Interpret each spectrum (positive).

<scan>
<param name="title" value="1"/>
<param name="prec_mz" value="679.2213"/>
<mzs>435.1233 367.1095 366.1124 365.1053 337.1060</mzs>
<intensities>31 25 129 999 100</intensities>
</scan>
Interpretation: Formula candidates: C27H39N2O18+ (score 0.17, explains 90%). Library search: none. tR 0.7 min.

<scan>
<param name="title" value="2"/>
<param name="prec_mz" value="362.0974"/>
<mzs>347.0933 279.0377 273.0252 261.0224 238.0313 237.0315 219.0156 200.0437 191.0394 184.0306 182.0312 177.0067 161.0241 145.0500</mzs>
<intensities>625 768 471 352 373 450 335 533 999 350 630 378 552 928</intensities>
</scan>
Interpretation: Mass differences fit C6H10O5 to 200.0437. No confident formula. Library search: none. tR 0.9 min.

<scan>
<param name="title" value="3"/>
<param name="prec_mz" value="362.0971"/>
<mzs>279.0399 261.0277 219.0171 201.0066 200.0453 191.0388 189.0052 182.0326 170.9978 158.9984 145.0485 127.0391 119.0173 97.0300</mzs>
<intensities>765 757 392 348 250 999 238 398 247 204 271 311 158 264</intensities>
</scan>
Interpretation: Mass differences fit C6H10O5 to 200.0453. No confident formula. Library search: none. tR 0.4 min.

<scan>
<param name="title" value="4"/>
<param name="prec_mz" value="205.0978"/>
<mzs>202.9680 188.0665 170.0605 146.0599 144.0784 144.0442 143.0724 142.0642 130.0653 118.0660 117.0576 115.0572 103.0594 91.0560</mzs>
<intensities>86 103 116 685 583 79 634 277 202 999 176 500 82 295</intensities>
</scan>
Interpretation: C11H13N2O2+; most likely C11H12N2O2 as [M+H]+. No structure assigned. A better scan would help confirm this. Estimated probability 0.88. tR 0.9 min.
Ranked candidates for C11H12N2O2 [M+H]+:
  Tryptophan, NC(Cc1c[nH]c2ccccc12)C(=O)O 0.30
  none of these 0.70
Fragment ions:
  m/z 170.0605 C11H8NO+ loss of H2O + NH3
  m/z 146.0599 C9H8NO+ loss of C2H5NO
  m/z 144.0442 C9H6NO+ loss of C2H7NO
  m/z 143.0724 C10H9N+•
  m/z 130.0653 C9H8N+ loss of C2H5NO2
  m/z 118.0660 C8H8N+ loss of C3H5NO2
  m/z 117.0576 C8H7N+•

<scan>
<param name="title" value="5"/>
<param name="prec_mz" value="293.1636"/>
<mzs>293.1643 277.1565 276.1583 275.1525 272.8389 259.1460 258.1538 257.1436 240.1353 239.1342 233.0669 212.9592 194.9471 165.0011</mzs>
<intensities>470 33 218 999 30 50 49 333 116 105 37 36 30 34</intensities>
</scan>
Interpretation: Mass differences fit H2O to 275.1525, 2 H2O to 257.1436. No confident formula. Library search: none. tR 7.0 min.

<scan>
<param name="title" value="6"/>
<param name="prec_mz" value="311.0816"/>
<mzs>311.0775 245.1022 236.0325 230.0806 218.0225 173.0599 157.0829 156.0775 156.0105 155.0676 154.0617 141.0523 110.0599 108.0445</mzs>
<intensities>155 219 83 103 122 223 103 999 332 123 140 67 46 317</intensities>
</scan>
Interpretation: Likely Sulfadimethoxine, COc1cc(NS(=O)(=O)c2ccc(N)cc2)nc(OC)n1 (C12H14N4O4S, [M+H]+). Estimated probability 0.76. tR 3.8 min.
Ranked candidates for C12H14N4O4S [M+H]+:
  Sulfadimethoxine, COc1cc(NS(=O)(=O)c2ccc(N)cc2)nc(OC)n1 0.76
  sulphamoprine, COc1cc(OC)nc(NS(=O)(=O)c2ccc(N)cc2)n1 0.09
  Sulfadoxine, COc1ncnc(NS(=O)(=O)c2ccc(N)cc2)c1OC 0.05
  none of these 0.10
Fragment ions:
  m/z 230.0806 C11H10N4O2+•
  m/z 218.0225 C6H8N3O4S+ (piece *S(=O)(=O)Nc1cc(OC)nc(OC)n1)
  m/z 156.0775 C6H10N3O2+ (piece *Nc1cc(OC)nc(OC)n1)
  m/z 156.0105 C4H4N4OS+•
  m/z 154.0617 C6H8N3O2+ (piece *Nc1cc(OC)nc(OC)n1)
  m/z 110.0599 C6H8NO+
  m/z 108.0445 C6H6NO+

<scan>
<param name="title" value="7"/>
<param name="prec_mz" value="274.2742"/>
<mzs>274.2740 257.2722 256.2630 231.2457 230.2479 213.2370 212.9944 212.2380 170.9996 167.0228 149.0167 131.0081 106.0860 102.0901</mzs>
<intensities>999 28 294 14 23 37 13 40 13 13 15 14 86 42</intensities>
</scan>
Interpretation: C16H36NO2+; most likely C16H35NO2 as [M+H]+. No structure assigned. A better scan would help confirm this. Estimated probability 0.84. tR 5.3 min.
Ranked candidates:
  Palmitic acid, CCCCCCCCCCCCCCCC(=O)O as [M+NH4]+ 0.10
  Lauryldiethanolamine, CCCCCCCCCCCCN(CCO)CCO as [M+H]+ 0.06
  none of these 0.84
Fragment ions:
  m/z 274.2740 precursor
  m/z 256.2630 C16H34NO+ loss of H2O
  m/z 230.2479 C14H32NO+ loss of C2H4O
  m/z 212.2380 C14H30N+ loss of C2H6O2
  m/z 106.0860 C4H12NO2+ loss of C12H24

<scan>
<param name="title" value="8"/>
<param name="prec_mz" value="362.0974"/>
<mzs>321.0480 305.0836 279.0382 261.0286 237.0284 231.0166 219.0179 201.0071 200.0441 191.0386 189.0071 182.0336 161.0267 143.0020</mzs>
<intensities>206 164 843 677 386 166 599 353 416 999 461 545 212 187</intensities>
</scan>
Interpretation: Mass differences fit C6H10O5 to 200.0441, C6H12O6 to 182.0336. No confident formula. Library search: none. tR 0.2 min.

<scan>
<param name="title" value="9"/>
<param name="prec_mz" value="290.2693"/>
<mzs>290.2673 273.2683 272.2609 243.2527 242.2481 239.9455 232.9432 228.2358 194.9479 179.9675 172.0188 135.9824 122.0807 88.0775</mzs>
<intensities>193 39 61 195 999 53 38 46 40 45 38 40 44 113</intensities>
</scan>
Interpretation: Composition C16H36NO3+; not identified further. A better scan would help confirm this. Estimated probability 0.92. tR 5.4 min.
Fragment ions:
  m/z 290.2673 precursor
  m/z 242.2481 C15H32NO+ loss of CH4O2
  m/z 122.0807 C4H12NO3+ loss of C12H24

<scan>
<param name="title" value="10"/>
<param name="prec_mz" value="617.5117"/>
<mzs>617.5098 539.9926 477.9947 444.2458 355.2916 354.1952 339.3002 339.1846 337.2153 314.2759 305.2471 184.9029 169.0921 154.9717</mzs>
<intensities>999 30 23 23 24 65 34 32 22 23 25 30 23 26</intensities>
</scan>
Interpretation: Composition C37H70NaO5+; not identified further. A better scan would help confirm this. tR 8.6 min.

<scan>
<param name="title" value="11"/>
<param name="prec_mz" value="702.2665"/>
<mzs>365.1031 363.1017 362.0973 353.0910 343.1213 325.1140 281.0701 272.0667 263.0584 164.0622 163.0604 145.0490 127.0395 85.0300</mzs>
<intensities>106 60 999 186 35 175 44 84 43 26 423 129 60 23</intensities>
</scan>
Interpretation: Best ion formula, uncertain: C24H48NO22+. Another ion of the same compound would help confirm this. Estimated probability 0.66. tR 0.6 min.
Fragment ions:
  m/z 365.1031 C21H17O6+
  m/z 353.0910 C19H15NO6+•
  m/z 325.1140 C12H21O10+
  m/z 163.0604 C6H11O5+
  m/z 145.0490 C6H9O4+
  m/z 127.0395 C6H7O3+

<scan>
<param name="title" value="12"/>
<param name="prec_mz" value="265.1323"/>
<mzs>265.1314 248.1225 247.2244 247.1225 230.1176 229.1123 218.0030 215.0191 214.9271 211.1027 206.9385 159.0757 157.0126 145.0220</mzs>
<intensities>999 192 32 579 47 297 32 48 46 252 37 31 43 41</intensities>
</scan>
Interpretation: Mass differences fit H2O to 247.1225, 2 H2O to 229.1123. No confident formula. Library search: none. tR 6.1 min.

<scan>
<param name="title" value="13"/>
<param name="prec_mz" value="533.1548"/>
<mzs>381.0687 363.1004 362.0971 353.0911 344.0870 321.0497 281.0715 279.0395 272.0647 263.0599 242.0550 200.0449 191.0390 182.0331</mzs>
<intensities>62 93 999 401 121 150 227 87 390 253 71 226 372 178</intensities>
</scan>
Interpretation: Mass differences fit C6H12O6 to 353.0911. Formula candidates: C20H29N4O11S+ (score 0.16, explains 98%). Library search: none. tR 0.4 min.

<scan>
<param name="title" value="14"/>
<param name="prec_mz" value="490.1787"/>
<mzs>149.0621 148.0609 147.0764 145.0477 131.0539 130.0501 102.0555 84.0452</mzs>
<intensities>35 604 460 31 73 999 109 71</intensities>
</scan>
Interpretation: Likely magnesium adduct ion: MgC17H30N4O11+. Estimated probability 0.56. tR 0.3 min.

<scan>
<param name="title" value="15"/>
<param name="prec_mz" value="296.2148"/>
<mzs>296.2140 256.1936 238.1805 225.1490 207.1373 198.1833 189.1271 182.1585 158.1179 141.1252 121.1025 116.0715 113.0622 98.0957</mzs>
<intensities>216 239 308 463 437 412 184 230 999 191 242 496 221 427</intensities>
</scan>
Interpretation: No confident formula. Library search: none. tR 2.8 min.

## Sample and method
Organism or sample type: Homo sapiens
MS platform: maXis
Method: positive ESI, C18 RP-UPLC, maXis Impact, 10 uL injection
Extract: methanol-water (4:1)
Clinical group: healthy
Material: breast milk
Keywords: breast milk, GNPS, SEED CMI
